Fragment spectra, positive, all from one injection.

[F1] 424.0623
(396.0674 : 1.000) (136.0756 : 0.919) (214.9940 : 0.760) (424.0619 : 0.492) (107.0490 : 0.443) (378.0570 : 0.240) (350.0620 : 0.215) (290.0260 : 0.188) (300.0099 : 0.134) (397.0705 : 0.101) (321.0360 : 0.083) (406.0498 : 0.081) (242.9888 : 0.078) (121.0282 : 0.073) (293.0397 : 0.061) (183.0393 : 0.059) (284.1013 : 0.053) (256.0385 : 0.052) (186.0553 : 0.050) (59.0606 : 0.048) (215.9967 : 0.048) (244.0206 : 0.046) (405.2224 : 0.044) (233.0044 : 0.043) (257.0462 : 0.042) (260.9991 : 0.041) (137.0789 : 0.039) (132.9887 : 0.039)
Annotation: Ion C17H18N3O6S2+, likely [M+H]+ of C17H17N3O6S2; structure open. (p = 0.90). Eluted at 225 s.
Fragment ions: 59.0606 C2H7N2+; 107.0490 C7H7O+; 121.0282 C7H5O2+; 136.0756 C8H10NO+; 183.0393 C7H7N2O4+; 186.0553 C11H8NO2+; 256.0385 C9H10N3O4S+; 290.0260 C9H12N3O4S2+; 300.0099 C10H10N3O4S2+; 321.0360 C14H13N2O3S2+; 350.0620 C15H16N3O3S2+ (C2H2O3 lost); 378.0570 C16H16N3O4S2+ (CH2O2 lost); 396.0674 C16H18N3O5S2+ (CO lost); 424.0619 C17H18N3O6S2+ precursor

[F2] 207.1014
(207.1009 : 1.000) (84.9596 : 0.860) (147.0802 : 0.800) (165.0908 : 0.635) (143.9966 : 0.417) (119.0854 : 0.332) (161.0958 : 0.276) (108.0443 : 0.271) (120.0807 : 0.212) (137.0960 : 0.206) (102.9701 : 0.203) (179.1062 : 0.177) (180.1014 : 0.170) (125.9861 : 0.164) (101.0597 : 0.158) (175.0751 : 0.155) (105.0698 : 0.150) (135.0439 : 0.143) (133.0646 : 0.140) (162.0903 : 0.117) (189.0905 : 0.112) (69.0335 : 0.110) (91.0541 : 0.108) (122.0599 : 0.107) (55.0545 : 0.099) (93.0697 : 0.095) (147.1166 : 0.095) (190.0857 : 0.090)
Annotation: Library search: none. Formula: undetermined. Losses from the precursor: CO to 179.1062, C2H2O to 165.0908, CH2O2 to 161.0958, C2H4O2 to 147.0802. Low-mass fragments fit 147.1166 C11H15+, 137.0960 C9H13O+, 119.0854 C9H11+, 105.0698 C8H9+, 101.0597 C5H9O2+, 93.0697 C7H9+, 91.0541 C7H7+, 69.0335 C4H5O+, 55.0545 C4H7+. Eluted at 221 s.

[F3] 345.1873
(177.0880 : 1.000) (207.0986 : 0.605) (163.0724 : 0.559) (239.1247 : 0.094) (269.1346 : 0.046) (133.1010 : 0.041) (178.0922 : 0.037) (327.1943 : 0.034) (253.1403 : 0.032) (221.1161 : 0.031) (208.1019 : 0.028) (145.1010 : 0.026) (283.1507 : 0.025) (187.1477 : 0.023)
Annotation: Ion formula probably C15H30NaO7+. Another ion of the same compound would help confirm this. (p = 0.76). Eluted at 230 s.
Fragment ions: 133.1010 C10H13+; 239.1247 C11H20NaO4+; 269.1346 C12H22NaO5+ (C3H8O2 lost)

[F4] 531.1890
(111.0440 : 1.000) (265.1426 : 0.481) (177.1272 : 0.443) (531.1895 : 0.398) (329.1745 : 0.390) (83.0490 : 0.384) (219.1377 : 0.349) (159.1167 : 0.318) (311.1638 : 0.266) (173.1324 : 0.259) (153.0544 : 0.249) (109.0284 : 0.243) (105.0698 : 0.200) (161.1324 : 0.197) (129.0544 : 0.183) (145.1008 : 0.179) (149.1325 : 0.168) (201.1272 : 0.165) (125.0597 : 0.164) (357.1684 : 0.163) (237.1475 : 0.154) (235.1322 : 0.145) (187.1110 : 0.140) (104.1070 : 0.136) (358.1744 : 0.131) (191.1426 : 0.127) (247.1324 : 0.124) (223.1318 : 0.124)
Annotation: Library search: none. Formula: undetermined. Low-mass fragments fit 173.1324 C13H17+, 161.1324 C12H17+, 159.1167 C12H15+, 153.0544 C8H9O3+, 149.1325 C11H17+, 145.1008 C11H13+, 129.0544 C6H9O3+, 125.0597 C7H9O2+, 111.0440 C6H7O2+, 109.0284 C6H5O2+, 105.0698 C8H9+, 104.1070 C5H14NO+, 83.0490 C5H7O+. Eluted at 223 s.

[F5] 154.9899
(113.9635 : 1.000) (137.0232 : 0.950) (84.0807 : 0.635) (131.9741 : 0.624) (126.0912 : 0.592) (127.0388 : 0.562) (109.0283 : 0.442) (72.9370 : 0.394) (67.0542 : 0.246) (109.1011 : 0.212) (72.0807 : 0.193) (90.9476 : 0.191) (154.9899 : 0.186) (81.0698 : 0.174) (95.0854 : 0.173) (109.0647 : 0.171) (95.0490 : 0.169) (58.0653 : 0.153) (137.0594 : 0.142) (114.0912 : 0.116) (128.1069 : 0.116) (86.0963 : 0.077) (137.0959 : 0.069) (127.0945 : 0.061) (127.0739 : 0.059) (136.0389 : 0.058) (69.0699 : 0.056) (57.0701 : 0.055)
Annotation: Probably not a sample metabolite as such: iron adduct ion, FeC4H7N2O+. (p = 0.93). Eluted at 226 s.

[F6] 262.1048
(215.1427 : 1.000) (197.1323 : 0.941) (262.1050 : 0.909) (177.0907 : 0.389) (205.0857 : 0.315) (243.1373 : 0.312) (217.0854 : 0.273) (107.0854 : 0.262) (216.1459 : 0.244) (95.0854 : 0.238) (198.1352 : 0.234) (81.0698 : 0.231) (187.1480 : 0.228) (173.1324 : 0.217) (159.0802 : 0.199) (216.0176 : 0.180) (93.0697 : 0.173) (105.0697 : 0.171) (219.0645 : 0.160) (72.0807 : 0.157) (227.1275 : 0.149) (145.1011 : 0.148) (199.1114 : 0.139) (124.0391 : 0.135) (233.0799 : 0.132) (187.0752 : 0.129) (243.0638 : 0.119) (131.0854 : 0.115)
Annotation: Ion formula probably C12H17NNaO4+. This scan alone may not settle the call. Eluted at 225 s.

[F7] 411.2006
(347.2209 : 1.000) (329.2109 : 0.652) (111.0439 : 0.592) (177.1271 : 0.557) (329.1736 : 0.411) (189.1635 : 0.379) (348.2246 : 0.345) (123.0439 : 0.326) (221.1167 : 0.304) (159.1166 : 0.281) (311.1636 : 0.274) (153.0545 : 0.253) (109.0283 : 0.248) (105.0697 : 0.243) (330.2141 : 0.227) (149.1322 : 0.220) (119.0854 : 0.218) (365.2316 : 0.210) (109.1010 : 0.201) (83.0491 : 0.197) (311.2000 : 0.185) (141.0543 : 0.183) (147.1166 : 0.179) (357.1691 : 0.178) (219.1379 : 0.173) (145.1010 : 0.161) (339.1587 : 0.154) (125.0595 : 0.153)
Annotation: Ion C21H31O8+, likely [M+H]+ of C21H30O8; structure open. (p = 0.78). Eluted at 231 s.
Fragment ions: 83.0491 C5H7O+; 105.0697 C8H9+; 109.0283 C6H5O2+; 109.1010 C8H13+; 111.0439 C6H7O2+; 119.0854 C9H11+; 123.0439 C7H7O2+; 125.0595 C7H9O2+; 141.0543 C7H9O3+; 145.1010 C11H13+; 147.1166 C11H15+; 149.1322 C11H17+; 153.0545 C8H9O3+; 159.1166 C12H15+; 177.1271 C12H17O+; 189.1635 C14H21+; 219.1379 C14H19O2+; 221.1167 C13H17O3+; 311.1636 C20H23O3+; 329.1736 C20H25O4+ (CH6O4 lost); 339.1587 C21H23O4+ (H8O4 lost); 357.1691 C21H25O5+ (3 H2O lost)

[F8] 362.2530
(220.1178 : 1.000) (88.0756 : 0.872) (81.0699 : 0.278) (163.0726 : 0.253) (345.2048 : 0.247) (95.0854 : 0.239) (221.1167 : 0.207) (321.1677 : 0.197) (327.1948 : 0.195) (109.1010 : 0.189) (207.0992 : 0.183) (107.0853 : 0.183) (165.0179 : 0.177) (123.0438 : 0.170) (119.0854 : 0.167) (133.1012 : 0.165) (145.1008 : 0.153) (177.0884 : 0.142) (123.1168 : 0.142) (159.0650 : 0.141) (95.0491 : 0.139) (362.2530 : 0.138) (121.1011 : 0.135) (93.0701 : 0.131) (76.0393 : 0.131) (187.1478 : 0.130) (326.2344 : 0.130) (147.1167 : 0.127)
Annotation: Ion C18H36NO6+, likely [M+H]+ of C18H35NO6; structure open. (p = 0.76). Eluted at 221 s.
Fragment ions: 76.0393 C2H6NO2+; 81.0699 C6H9+; 88.0756 C4H10NO+; 93.0701 C7H9+; 95.0491 C6H7O+; 95.0854 C7H11+; 107.0853 C8H11+; 109.1010 C8H13+; 119.0854 C9H11+; 123.0438 C7H7O2+; 123.1168 C9H15+; 133.1012 C10H13+; 145.1008 C11H13+; 147.1167 C11H15+; 159.0650 C7H11O4+; 187.1478 C14H19+; 220.1178 C9H18NO5+; 362.2530 C18H36NO6+ precursor

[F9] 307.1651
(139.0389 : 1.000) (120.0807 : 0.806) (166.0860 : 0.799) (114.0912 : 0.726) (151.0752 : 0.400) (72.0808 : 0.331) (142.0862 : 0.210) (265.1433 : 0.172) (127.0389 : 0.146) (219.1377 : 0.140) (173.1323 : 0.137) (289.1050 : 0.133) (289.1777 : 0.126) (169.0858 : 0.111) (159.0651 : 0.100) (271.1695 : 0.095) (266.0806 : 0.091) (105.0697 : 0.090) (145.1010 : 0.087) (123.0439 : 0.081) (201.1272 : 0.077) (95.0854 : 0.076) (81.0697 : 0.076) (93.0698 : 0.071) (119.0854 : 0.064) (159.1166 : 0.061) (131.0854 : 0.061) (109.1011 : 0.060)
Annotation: Ion C16H23N2O4+, likely [M+H]+ of C16H22N2O4; structure open. Class: Carboxylic acids and derivatives. This scan alone may not settle the call. (p = 0.92). Eluted at 230 s.
Fragment ions: 72.0808 C4H10N+; 81.0697 C6H9+; 93.0698 C7H9+; 95.0854 C7H11+; 105.0697 C8H9+; 109.1011 C8H13+; 114.0912 C6H12NO+; 119.0854 C9H11+; 120.0807 C8H10N+; 123.0439 C7H7O2+; 127.0389 C6H7O3+; 131.0854 C10H11+; 139.0389 C7H7O3+; 142.0862 C7H12NO2+; 145.1010 C11H13+; 151.0752 C9H11O2+; 159.0651 C7H11O4+; 159.1166 C12H15+; 166.0860 C9H12NO2+; 169.0858 C9H13O3+; 173.1323 C13H17+; 201.1272 C14H17O+; 219.1377 C14H19O2+ (C2H4N2O2 lost); 265.1433 C15H21O4+ (CH2N2 lost)
Candidates for C16H22N2O4 [M+H]+, with the chance of each: 0.23 Acetyl-valyl-phenylalanine, CC(=O)NC(C(=O)NC(Cc1ccccc1)C(=O)O)C(C)C; 0.77 not listed

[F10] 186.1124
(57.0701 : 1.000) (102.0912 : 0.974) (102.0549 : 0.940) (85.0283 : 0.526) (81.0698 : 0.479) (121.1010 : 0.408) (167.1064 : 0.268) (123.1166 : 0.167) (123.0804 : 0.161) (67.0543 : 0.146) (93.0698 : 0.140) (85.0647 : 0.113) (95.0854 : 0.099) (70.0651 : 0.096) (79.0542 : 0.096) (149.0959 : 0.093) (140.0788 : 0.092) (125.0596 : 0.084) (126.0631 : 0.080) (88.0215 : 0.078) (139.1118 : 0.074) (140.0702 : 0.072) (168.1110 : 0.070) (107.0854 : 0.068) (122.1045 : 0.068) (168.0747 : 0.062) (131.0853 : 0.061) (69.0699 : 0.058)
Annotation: Ion C9H16NO3+, likely [M+H]+ of C9H15NO3; structure open. (p = 0.83). Eluted at 222 s.
Fragment ions: 57.0701 C4H9+; 67.0543 C5H7+; 69.0699 C5H9+; 70.0651 C4H8N+; 79.0542 C6H7+; 81.0698 C6H9+; 85.0283 C4H5O2+; 85.0647 C5H9O+; 93.0698 C7H9+ (C2H7NO3 lost); 95.0854 C7H11+ (C2H5NO3 lost); 102.0549 C4H8NO2+ (C5H8O lost); 102.0912 C5H12NO+ (C4H4O2 lost); 107.0854 C8H11+ (CH5NO3 lost); 123.0804 C8H11O+ (CH5NO2 lost); 125.0596 C7H9O2+ (C2H7NO lost); 140.0702 C7H10NO2+ (C2H6O lost)
Candidates for C9H15NO3 [M+H]+, with the chance of each: 0.07 CC(=O)CC(=O)NC(=O)CC(C)C (in silico); 0.06 2-methyl-N-(3-oxobutanoyl)butanamide, CCC(C)C(=O)NC(=O)CC(C)=O; 0.04 N-(3-oxobutanoyl)pentanamide, CCCCC(=O)NC(=O)CC(C)=O; 0.83 not listed

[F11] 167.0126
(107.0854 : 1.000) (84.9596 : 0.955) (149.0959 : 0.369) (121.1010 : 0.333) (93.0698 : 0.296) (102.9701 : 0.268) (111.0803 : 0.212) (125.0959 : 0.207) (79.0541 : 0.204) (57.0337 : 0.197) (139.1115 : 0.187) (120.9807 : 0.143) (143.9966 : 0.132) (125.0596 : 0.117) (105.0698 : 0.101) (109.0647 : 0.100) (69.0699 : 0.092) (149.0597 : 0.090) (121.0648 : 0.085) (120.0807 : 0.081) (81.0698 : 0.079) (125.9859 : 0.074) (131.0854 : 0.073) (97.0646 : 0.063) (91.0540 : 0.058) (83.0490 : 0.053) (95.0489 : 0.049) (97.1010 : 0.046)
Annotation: Likely inorganic or metal-containing ion. This scan alone may not settle the call. (p = 0.78). Eluted at 226 s.

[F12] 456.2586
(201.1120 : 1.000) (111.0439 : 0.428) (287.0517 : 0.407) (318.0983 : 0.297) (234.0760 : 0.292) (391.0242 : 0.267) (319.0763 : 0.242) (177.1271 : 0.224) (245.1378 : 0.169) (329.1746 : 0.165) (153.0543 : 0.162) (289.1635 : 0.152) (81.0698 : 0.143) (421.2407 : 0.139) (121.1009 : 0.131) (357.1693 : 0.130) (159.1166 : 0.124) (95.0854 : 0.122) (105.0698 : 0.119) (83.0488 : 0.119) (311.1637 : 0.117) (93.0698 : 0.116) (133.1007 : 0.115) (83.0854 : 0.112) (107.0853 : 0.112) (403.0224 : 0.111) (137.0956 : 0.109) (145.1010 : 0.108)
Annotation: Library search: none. Formula: undetermined. Low-mass fragments fit 159.1166 C12H15+, 153.0543 C8H9O3+, 145.1010 C11H13+, 137.0956 C9H13O+, 133.1007 C10H13+, 111.0439 C6H7O2+, 107.0853 C8H11+, 105.0698 C8H9+, 95.0854 C7H11+, 93.0698 C7H9+, 83.0854 C6H11+, 83.0488 C5H7O+, 81.0698 C6H9+. Eluted at 231 s.

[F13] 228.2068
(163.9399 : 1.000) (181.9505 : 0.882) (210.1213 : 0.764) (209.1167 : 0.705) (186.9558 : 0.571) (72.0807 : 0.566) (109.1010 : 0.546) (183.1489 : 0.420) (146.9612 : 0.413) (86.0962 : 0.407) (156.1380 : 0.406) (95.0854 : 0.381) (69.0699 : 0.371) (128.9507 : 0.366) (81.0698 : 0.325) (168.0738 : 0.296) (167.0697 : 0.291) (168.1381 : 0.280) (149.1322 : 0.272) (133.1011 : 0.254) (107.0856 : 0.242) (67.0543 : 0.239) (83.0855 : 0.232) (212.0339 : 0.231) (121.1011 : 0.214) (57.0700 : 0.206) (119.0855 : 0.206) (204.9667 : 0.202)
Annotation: Composition C12H26N3O+; not identified further. This scan alone may not settle the call. Eluted at 224 s.

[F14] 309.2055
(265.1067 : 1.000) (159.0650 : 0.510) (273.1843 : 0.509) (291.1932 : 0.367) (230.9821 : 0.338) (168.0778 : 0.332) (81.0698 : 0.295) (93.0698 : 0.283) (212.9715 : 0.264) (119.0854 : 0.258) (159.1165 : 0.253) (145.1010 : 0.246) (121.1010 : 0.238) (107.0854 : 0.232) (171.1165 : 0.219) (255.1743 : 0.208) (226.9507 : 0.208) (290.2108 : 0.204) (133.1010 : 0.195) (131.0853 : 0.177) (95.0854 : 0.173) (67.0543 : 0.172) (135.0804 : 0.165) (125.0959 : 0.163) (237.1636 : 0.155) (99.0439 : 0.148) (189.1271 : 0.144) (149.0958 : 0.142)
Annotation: Composition C18H29O4+; not identified further. (p = 0.99). Eluted at 227 s.
Fragment ions: 67.0543 C5H7+; 81.0698 C6H9+; 93.0698 C7H9+; 95.0854 C7H11+; 99.0439 C5H7O2+; 107.0854 C8H11+; 119.0854 C9H11+; 125.0959 C8H13O+; 131.0853 C10H11+; 133.1010 C10H13+; 135.0804 C9H11O+; 145.1010 C11H13+; 149.0958 C10H13O+; 159.0650 C7H11O4+; 159.1165 C12H15+; 168.0778 C9H12O3+•; 189.1271 C13H17O+; 237.1636 C18H21+ (H8O4 lost); 255.1743 C18H23O+ (3 H2O lost); 273.1843 C18H25O2+ (2 H2O lost)
Candidates for C18H28O4 [M+H]+, with the chance of each: 0.07 16-B1-PhytoP (LMFA02030004), CCC(O)C=CC1=C(CCCCCCCC(=O)O)C(=O)CC1; 0.06 9-L1-PhytoP (LMFA02030005), CCC1=C(C=CC(O)CCCCCCCC(=O)O)CCC1=O; 0.87 not listed

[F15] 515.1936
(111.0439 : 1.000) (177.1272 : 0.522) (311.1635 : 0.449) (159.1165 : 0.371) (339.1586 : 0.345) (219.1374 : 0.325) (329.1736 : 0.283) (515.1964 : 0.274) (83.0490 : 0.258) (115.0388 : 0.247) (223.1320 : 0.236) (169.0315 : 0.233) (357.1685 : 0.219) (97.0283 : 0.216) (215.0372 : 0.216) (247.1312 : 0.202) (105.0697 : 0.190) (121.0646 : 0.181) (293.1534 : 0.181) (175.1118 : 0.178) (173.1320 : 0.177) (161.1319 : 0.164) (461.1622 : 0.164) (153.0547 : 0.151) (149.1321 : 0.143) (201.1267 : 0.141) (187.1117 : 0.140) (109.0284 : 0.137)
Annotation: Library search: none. Candidate ion formulas, none certain: C24H35O10S+, score 0.38. Losses from the precursor: 3 H2O to 461.1622. Low-mass fragments fit 173.1320 C13H17+, 161.1319 C12H17+, 159.1165 C12H15+, 153.0547 C8H9O3+, 149.1321 C11H17+, 121.0646 C8H9O+, 115.0388 C5H7O3+, 111.0439 C6H7O2+, 109.0284 C6H5O2+, 105.0697 C8H9+, 97.0283 C5H5O2+, 83.0490 C5H7O+. Eluted at 234 s.

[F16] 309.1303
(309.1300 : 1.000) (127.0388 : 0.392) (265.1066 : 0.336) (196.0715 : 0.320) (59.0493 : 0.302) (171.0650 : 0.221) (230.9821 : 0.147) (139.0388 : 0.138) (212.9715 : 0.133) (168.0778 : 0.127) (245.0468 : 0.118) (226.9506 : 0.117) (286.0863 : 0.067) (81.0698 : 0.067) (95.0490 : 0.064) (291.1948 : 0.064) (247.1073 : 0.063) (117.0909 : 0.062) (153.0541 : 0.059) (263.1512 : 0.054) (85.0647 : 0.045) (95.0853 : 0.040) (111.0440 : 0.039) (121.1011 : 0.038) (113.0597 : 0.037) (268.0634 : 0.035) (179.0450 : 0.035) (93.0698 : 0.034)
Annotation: Ion formula probably C14H22NaO6+. Another ion of the same compound would help confirm this. (p = 0.57). Eluted at 219 s.
Fragment ions: 59.0493 C3H7O+; 81.0698 C6H9+; 85.0647 C5H9O+; 93.0698 C7H9+; 95.0490 C6H7O+; 95.0853 C7H11+; 111.0440 C6H7O2+; 113.0597 C6H9O2+; 117.0909 C6H13O2+; 127.0388 C6H7O3+; 139.0388 C7H7O3+; 153.0541 C8H9O3+; 168.0778 C9H12O3+•; 171.0650 C8H11O4+; 309.1300 C14H22NaO6+ precursor

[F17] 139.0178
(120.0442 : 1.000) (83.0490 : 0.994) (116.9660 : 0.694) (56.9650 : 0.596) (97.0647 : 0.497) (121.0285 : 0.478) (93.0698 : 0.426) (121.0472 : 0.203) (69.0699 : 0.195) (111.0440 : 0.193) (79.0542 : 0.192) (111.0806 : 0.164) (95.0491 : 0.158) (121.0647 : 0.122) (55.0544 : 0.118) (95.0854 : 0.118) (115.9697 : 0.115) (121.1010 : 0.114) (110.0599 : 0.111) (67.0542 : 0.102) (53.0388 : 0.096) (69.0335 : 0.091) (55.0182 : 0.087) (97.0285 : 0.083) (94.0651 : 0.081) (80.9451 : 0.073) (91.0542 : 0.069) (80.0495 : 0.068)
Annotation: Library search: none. Formula: undetermined. Low-mass fragments fit 55.0544 C4H7+. Eluted at 227 s.

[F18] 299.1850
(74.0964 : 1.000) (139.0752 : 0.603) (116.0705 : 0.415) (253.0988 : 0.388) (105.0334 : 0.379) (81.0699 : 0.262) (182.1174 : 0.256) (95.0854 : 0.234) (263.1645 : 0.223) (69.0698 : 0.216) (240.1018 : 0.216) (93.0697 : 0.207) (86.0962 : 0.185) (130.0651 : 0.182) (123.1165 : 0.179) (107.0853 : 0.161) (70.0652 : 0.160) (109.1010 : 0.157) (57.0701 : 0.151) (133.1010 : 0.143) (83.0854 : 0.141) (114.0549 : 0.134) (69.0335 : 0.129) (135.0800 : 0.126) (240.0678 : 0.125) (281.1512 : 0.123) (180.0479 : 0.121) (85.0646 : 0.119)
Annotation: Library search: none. Formula: undetermined. Losses from the precursor: 2 H2O to 263.1645. Low-mass fragments fit 139.0752 C8H11O2+, 135.0800 C9H11O+, 133.1010 C10H13+, 130.0651 C9H8N+, 123.1165 C9H15+, 109.1010 C8H13+, 107.0853 C8H11+, 95.0854 C7H11+, 93.0697 C7H9+, 86.0962 C5H12N+, 85.0646 C5H9O+, 83.0854 C6H11+, 81.0699 C6H9+, 74.0964 C4H12N+, 70.0652 C4H8N+, 69.0698 C5H9+, 69.0335 C4H5O+, 57.0701 C4H9+. Eluted at 222 s.

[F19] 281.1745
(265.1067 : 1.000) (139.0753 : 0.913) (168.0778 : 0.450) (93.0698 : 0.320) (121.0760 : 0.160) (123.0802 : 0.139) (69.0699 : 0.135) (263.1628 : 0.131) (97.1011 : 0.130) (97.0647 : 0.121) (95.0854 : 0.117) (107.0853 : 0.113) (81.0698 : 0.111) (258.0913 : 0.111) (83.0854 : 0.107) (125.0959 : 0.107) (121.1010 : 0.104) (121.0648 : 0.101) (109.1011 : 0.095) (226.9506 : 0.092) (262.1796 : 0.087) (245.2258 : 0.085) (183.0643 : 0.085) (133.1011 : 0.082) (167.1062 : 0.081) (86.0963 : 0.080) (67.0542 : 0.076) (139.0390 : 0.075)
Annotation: Ion C16H25O4+, likely [M+H]+ of C16H24O4; structure open. (p = 0.93). Eluted at 221 s.
Fragment ions: 67.0542 C5H7+; 69.0699 C5H9+; 81.0698 C6H9+; 83.0854 C6H11+; 93.0698 C7H9+; 95.0854 C7H11+; 97.0647 C6H9O+; 97.1011 C7H13+; 107.0853 C8H11+; 109.1011 C8H13+; 121.0648 C8H9O+; 123.0802 C8H11O+; 125.0959 C8H13O+; 133.1011 C10H13+; 139.0390 C7H7O3+; 139.0753 C8H11O2+; 167.1062 C10H15O2+; 168.0778 C9H12O3+•; 183.0643 C9H11O4+ (C7H14 lost)

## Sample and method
Organism: Alternaria
MS platform: Q Exactive
Preparation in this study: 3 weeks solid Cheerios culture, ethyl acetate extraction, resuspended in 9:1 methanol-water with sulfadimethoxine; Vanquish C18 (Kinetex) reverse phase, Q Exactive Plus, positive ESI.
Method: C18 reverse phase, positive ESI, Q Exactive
Extract: ethyl acetate
Material: fungal culture extract
Time: 3 weeks
Project: Chemical and Genetic Fungal Diversity
Tags: LCMS, ALTERNARIA
